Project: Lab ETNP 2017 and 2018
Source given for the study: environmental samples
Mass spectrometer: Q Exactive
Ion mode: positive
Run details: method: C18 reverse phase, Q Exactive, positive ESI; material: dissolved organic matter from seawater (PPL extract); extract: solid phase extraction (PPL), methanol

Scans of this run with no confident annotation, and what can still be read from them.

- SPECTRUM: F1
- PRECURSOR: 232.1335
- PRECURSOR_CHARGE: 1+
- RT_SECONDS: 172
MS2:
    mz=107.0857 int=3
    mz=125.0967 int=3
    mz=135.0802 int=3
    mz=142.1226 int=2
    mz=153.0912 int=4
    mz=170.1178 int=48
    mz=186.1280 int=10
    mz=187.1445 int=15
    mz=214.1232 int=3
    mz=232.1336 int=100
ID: Ion formula C14H18NO2+; adduct and structure open.

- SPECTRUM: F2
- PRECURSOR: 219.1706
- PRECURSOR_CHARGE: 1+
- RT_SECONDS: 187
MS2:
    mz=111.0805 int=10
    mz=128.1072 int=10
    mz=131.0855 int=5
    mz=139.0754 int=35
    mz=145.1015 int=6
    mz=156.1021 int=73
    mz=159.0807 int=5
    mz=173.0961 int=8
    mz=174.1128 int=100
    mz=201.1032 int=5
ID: Ion C10H23N2O3+, likely [M+NH4]+ of C10H19NO3; structure open. Estimated probability 0.85.
Fragment ions: 174.1128: C8H16NO3+ (loss of C2H7N) | 156.1021: C8H14NO2+ (loss of C2H9NO) | 128.1072: C7H14NO+ (loss of C3H9NO2) | 111.0805: C7H11O+

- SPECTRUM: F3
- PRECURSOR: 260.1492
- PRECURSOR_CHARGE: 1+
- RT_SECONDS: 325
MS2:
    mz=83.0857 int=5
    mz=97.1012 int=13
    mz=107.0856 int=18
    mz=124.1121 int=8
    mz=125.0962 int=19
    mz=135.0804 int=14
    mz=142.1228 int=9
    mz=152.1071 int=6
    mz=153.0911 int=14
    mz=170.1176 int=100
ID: Ion formula C12H22NO5+; adduct and structure open. This scan alone may not settle the call. Estimated probability 0.94.
Fragment ions: 170.1176: C9H16NO2+ (loss of C3H6O3) | 153.0911: C9H13O2+ | 152.1071: C9H14NO+ | 135.0804: C9H11O+ | 125.0962: C8H13O+ | 107.0856: C8H11+ | 97.1012: C7H13+ | 83.0857: C6H11+

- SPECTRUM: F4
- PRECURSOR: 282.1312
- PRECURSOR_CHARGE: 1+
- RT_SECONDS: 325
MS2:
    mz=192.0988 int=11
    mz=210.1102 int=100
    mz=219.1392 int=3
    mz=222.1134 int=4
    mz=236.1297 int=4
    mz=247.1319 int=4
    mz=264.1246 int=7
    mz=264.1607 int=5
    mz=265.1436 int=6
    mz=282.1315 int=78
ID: Ion C12H21NNaO5+, likely [M+Na]+ of C12H21NO5; structure open. Estimated probability 0.83.
Fragment ions: 282.1315: C12H21NNaO5+ (precursor) | 210.1102: C9H17NNaO3+ (loss of C3H4O2) | 192.0988: C9H15NNaO2+ (loss of C3H6O3)

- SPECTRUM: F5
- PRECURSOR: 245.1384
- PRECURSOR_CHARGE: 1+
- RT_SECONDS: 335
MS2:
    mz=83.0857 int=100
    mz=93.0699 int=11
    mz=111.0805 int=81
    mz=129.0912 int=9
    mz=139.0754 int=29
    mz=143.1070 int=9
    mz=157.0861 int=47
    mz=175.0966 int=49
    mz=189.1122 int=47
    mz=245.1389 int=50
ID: Ion C12H21O5+, likely [M+H]+ of C12H20O5; structure open. Estimated probability 0.86.
Fragment ions: 245.1389: C12H21O5+ (precursor) | 189.1122: C9H17O4+ (loss of C3H4O) | 175.0966: C8H15O4+ (loss of C4H6O) | 157.0861: C8H13O3+ (loss of C4H8O2) | 143.1070: C8H15O2+ | 139.0754: C8H11O2+ | 129.0912: C7H13O2+ | 111.0805: C7H11O+ | 93.0699: C7H9+ | 83.0857: C6H11+

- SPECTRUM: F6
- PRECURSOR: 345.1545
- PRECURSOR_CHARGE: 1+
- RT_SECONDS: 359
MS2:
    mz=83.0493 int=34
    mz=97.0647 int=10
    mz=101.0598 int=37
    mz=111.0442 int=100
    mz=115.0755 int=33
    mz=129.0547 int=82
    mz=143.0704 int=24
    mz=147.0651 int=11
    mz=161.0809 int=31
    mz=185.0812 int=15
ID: Ion C16H25O8+, likely [M+H]+ of C16H24O8; structure open. Estimated probability 0.73.
Fragment ions: 185.0812: C9H13O4+ | 161.0809: C7H13O4+ | 147.0651: C6H11O4+ | 143.0704: C7H11O3+ | 129.0547: C6H9O3+ | 115.0755: C6H11O2+ | 111.0442: C6H7O2+ | 101.0598: C5H9O2+ | 97.0647: C6H9O+ | 83.0493: C5H7O+

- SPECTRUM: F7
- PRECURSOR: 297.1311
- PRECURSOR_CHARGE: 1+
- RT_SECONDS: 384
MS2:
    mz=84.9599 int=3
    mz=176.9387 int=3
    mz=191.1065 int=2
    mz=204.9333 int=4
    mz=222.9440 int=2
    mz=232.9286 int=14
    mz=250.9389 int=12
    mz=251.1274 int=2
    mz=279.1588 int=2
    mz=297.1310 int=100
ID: Ion formula C13H22NaO6+; adduct and structure open. This ion alone may not settle the call.

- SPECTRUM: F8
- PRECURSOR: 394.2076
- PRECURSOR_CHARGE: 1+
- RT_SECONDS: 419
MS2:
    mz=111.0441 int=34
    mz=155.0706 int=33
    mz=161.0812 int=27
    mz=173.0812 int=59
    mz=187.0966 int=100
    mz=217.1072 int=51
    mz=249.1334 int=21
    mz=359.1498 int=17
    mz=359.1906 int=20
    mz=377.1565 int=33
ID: Best ion formula, uncertain: C17H32NO9+. This ion alone may not settle the call. Estimated probability 0.76.
Fragment ions: 249.1334: C11H21O6+ | 217.1072: C10H17O5+ | 187.0966: C9H15O4+ | 173.0812: C8H13O4+ | 161.0812: C7H13O4+ | 155.0706: C8H11O3+ | 111.0441: C6H7O2+

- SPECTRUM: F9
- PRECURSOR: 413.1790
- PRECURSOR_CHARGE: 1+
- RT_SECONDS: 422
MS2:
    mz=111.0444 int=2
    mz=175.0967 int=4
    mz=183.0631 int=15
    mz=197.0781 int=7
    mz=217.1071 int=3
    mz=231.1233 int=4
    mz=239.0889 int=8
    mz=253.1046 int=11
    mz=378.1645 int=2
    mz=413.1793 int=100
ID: Ion C18H30NaO9+, likely [M+Na]+ of C18H30O9; structure open. This ion alone may not settle the call. Estimated probability 0.88.
Fragment ions: 413.1793: C18H30NaO9+ (precursor) | 253.1046: C11H18NaO5+ | 239.0889: C10H16NaO5+ | 231.1233: C11H19O5+ | 217.1071: C10H17O5+ | 197.0781: C8H14NaO4+ | 183.0631: C7H12NaO4+ | 175.0967: C8H15O4+ | 111.0444: C6H7O2+

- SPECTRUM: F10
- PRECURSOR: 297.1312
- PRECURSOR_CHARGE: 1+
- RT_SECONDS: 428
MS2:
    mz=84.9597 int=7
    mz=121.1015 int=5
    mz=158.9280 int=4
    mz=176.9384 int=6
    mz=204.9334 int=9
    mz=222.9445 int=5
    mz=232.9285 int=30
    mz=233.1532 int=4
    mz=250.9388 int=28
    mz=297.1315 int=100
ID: Likely inorganic or metal-containing ion. Estimated probability 0.80.

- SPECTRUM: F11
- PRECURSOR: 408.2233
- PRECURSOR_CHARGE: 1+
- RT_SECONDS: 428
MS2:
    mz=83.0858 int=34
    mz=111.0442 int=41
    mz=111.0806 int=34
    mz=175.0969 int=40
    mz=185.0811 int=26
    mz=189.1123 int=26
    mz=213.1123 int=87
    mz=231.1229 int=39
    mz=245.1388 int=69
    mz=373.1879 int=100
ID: Ion C18H34NO9+, likely [M+NH4]+ of C18H30O9; structure open. Estimated probability 1.00.
Fragment ions: 245.1388: C12H21O5+ | 231.1229: C11H19O5+ | 213.1123: C11H17O4+ | 189.1123: C9H17O4+ | 185.0811: C9H13O4+ | 175.0969: C8H15O4+ | 111.0806: C7H11O+ | 111.0442: C6H7O2+ | 83.0858: C6H11+

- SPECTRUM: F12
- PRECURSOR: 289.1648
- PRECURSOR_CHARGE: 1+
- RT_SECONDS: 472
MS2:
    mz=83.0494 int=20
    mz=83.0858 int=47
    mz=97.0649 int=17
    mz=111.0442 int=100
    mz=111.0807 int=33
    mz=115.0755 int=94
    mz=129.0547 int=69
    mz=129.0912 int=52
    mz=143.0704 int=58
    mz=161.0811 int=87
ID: Best ion formula, uncertain: C14H25O6+. Estimated probability 0.81.
Fragment ions: 161.0811: C7H13O4+ | 143.0704: C7H11O3+ | 129.0912: C7H13O2+ | 129.0547: C6H9O3+ | 115.0755: C6H11O2+ | 111.0807: C7H11O+ | 111.0442: C6H7O2+ | 97.0649: C6H9O+ | 83.0858: C6H11+ | 83.0494: C5H7O+

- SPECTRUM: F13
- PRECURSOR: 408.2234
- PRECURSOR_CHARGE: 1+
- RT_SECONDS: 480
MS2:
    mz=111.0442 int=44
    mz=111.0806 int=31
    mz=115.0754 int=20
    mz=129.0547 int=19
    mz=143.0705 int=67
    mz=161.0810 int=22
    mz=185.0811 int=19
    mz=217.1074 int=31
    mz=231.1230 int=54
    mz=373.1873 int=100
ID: Ion formula C18H34NO9+; adduct and structure open. Estimated probability 1.00.
Fragment ions: 231.1230: C11H19O5+ | 217.1074: C10H17O5+ | 185.0811: C9H13O4+ | 161.0810: C7H13O4+ | 143.0705: C7H11O3+ | 129.0547: C6H9O3+ | 115.0754: C6H11O2+ | 111.0806: C7H11O+ | 111.0442: C6H7O2+

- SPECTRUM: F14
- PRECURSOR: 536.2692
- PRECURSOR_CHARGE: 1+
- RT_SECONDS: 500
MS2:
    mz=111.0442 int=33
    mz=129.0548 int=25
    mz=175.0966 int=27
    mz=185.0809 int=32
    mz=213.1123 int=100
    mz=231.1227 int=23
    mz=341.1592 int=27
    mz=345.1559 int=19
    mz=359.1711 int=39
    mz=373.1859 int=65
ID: Best ion formula, uncertain: C24H42NO12+.
Fragment ions: 373.1859: C18H29O8+ | 359.1711: C17H27O8+ | 341.1592: C17H25O7+ | 231.1227: C11H19O5+ | 213.1123: C11H17O4+ | 185.0809: C9H13O4+ | 175.0966: C8H15O4+ | 129.0548: C6H9O3+ | 111.0442: C6H7O2+

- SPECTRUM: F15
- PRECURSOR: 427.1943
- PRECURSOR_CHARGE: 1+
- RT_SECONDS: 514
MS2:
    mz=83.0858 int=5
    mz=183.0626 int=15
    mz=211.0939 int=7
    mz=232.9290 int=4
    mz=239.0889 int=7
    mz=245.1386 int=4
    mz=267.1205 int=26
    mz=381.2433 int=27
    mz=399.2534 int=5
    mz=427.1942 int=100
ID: Ion formula C19H32NaO9+; adduct and structure open. Estimated probability 1.00.
Fragment ions: 427.1942: C19H32NaO9+ (precursor) | 267.1205: C12H20NaO5+ | 245.1386: C12H21O5+ | 239.0889: C10H16NaO5+ | 211.0939: C9H16NaO4+ | 183.0626: C7H12NaO4+ | 83.0858: C6H11+

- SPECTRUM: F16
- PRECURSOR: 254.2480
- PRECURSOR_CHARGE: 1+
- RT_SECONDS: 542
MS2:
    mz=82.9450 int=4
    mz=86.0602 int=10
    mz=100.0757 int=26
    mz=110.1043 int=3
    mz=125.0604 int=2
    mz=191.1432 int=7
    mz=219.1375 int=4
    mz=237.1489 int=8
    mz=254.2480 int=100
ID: Best ion formula, uncertain: C16H32NO+. Estimated probability 0.85.
Fragment ions: 254.2480: C16H32NO+ (precursor) | 100.0757: C5H10NO+ | 86.0602: C4H8NO+

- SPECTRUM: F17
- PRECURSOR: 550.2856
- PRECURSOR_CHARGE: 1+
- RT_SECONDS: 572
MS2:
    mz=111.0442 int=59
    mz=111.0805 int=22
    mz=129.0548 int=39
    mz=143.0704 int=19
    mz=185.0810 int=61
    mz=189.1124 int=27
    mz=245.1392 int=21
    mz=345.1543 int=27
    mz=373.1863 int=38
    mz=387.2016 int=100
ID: Best ion formula, uncertain: C25H44NO12+.
Fragment ions: 387.2016: C19H31O8+ | 373.1863: C18H29O8+ | 345.1543: C16H25O8+ | 245.1392: C12H21O5+ | 189.1124: C9H17O4+ | 185.0810: C9H13O4+ | 143.0704: C7H11O3+ | 129.0548: C6H9O3+ | 111.0805: C7H11O+ | 111.0442: C6H7O2+

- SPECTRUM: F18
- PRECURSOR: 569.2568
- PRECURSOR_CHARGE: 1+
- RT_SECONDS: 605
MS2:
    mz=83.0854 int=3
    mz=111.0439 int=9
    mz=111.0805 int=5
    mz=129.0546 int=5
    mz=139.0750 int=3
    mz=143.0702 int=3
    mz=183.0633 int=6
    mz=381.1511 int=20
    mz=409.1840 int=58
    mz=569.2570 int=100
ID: Ion C26H42NaO12+, likely [M+Na]+ of C26H42O12; structure open. Estimated probability 0.75.
Fragment ions: 569.2570: C26H42NaO12+ (precursor) | 409.1840: C19H30NaO8+ | 183.0633: C7H12NaO4+ | 143.0702: C7H11O3+ | 139.0750: C8H11O2+ | 129.0546: C6H9O3+ | 111.0805: C7H11O+ | 111.0439: C6H7O2+ | 83.0854: C6H11+
